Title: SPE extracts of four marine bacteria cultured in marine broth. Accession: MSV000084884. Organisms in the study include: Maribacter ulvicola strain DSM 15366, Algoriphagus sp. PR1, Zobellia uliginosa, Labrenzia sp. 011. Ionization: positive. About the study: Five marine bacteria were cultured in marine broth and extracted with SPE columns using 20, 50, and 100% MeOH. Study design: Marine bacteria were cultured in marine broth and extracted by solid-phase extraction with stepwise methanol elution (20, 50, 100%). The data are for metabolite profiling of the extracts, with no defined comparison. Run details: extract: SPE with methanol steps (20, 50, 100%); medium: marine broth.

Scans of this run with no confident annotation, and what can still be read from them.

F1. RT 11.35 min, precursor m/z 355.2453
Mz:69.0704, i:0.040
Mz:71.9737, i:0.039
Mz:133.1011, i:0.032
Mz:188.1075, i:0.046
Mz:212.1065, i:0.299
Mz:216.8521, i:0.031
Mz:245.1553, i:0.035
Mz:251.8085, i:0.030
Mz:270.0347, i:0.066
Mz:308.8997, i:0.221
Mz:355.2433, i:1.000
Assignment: Low-mass fragments fit 133.1011 C10H13+, 69.0704 C5H9+.

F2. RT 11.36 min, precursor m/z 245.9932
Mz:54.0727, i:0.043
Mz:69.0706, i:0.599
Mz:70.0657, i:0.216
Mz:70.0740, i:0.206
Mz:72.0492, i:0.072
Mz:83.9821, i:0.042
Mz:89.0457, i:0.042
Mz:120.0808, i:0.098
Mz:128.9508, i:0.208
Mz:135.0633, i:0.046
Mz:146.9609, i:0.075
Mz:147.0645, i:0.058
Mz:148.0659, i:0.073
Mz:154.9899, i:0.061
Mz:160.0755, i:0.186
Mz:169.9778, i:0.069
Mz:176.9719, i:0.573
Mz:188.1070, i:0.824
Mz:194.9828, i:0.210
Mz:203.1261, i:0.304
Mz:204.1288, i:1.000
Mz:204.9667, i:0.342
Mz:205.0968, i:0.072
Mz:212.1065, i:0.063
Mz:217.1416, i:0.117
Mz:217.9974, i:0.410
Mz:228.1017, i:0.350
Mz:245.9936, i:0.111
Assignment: Losses from the precursor: CO to 217.9974.

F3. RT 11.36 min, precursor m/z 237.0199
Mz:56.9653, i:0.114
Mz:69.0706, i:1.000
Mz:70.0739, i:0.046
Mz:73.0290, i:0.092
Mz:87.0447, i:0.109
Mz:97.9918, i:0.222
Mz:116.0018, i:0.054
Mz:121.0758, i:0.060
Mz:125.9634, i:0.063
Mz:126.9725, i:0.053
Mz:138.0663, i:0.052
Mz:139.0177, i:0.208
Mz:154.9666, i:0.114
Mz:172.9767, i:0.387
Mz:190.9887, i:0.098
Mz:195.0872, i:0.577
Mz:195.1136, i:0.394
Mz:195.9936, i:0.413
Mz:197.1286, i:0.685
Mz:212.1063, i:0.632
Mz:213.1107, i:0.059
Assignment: Low-mass fragments fit 87.0447 C4H7O2+, 73.0290 C3H5O2+.

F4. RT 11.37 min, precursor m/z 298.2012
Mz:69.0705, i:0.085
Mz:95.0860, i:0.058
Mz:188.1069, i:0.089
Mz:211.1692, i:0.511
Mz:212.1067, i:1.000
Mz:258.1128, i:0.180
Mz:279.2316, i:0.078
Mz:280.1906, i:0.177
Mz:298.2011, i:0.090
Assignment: C16H28NO4+; most likely C16H27NO4 as [M+H]+. No structure assigned. Much of the strong signal is not assigned to this ion.

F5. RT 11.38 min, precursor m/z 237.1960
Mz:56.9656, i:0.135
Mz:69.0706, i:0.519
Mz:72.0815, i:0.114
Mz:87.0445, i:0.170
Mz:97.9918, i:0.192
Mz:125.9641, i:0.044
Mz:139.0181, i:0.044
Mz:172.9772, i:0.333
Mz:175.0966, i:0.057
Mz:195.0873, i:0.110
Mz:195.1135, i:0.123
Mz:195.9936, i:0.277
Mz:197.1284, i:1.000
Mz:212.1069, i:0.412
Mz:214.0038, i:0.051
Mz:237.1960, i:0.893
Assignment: Low-mass fragments fit 72.0815 C4H10N+, 69.0706 C5H9+.

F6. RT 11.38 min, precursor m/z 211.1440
Mz:59.0501, i:0.015, assignment:C3H7O+
Mz:67.0887, i:0.011
Mz:69.0706, i:0.017, assignment:C5H9+
Mz:70.0659, i:0.130, assignment:C4H8N+
Mz:72.0450, i:0.014, assignment:C3H6NO+
Mz:86.0970, i:0.074, assignment:C5H12N+
Mz:87.0445, i:0.064, assignment:C4H7O2+
Mz:89.0602, i:0.122
Mz:107.0707, i:0.021
Mz:111.0438, i:0.009, assignment:C6H7O2+
Mz:114.0909, i:0.013, assignment:C6H12NO+
Mz:133.0862, i:0.082
Mz:133.1007, i:0.012, assignment:C10H13+
Mz:146.9614, i:0.013
Mz:147.9689, i:0.010
Mz:169.0968, i:0.051, assignment:C8H13N2O2+
Mz:169.9767, i:0.036
Mz:170.0819, i:0.022
Mz:170.0964, i:0.114
Mz:170.9846, i:0.020
Mz:171.1131, i:0.016, assignment:C8H15N2O2+
Mz:171.1493, i:0.051
Mz:175.0966, i:0.060
Mz:177.1122, i:0.015
Mz:183.1492, i:0.068, assignment:C10H19N2O+
Mz:194.0566, i:0.012
Mz:195.1225, i:0.193
Mz:211.1440, i:1.000, assignment:precursor
Assignment: Composition C11H19N2O2+; not identified further. Class: Carboxylic acids and derivatives. (p = 1.00)

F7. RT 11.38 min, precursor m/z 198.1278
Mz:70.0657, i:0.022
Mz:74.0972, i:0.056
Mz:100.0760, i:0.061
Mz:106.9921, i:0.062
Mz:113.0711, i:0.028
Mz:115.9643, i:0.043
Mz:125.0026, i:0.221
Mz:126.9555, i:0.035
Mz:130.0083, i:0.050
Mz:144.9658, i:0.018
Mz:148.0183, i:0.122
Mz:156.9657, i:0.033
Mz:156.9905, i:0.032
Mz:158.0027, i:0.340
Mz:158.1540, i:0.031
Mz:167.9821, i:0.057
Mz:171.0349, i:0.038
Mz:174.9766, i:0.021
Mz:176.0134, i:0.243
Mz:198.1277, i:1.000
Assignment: Ion formula probably C14H16N+. Possibly formed in the source.

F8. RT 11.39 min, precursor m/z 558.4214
Mz:59.0500, i:1.000, assignment:C3H7O+
Mz:70.9838, i:0.099
Mz:117.0912, i:0.424, assignment:C6H13O2+
Mz:158.1177, i:0.081, assignment:C8H16NO2+
Mz:175.1329, i:0.165, assignment:C9H19O3+
Mz:228.1015, i:0.490
Mz:233.1746, i:0.108, assignment:C12H25O4+
Mz:241.1336, i:0.041
Mz:287.1390, i:0.046
Mz:480.2283, i:0.328
Mz:498.2365, i:0.137
Assignment: [M+NH4]+ of C27H56O10, probably PPG (9), CC(O)COC(C)COC(C)COC(C)COC(C)COC(C)COC(C)COC(C)COC(C)CO. Class: Organooxygen compounds. (p = 0.81).
Candidates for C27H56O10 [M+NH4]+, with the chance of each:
  PPG (9), CC(O)COC(C)COC(C)COC(C)COC(C)COC(C)COC(C)COC(C)COC(C)CO 0.81
  not listed 0.19
